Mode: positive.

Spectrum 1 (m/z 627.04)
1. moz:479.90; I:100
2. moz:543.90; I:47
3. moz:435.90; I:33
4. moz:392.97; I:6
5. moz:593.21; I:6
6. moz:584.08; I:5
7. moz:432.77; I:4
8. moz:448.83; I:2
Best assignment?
Likely inorganic or metal-containing ion. (p = 0.65). Eluted at 10.4 min.

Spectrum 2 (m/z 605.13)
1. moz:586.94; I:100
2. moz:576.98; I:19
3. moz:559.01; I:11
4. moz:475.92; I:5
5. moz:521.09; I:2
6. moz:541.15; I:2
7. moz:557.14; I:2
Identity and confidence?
Likely inorganic or metal-containing ion. (p = 0.65). Eluted at 11.3 min.

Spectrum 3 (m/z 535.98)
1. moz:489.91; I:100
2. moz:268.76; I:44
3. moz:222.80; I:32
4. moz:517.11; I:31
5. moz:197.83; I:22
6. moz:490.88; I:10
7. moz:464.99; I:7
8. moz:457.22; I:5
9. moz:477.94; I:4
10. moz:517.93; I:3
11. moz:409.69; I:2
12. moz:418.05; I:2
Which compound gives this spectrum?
Likely inorganic or metal-containing ion. (p = 0.65). Eluted at 12.8 min.

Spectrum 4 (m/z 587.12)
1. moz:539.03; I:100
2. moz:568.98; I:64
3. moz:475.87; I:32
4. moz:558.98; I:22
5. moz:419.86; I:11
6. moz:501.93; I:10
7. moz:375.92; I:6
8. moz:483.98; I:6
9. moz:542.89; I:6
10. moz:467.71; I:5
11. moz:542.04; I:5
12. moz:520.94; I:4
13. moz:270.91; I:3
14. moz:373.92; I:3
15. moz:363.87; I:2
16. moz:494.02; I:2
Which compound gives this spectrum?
Likely inorganic or metal-containing ion. (p = 0.65). Eluted at 13.2 min.

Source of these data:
Organism: Microcystis aeruginosa
Acquired on: LCQ Classic
Project: Microcystis aeruginosa
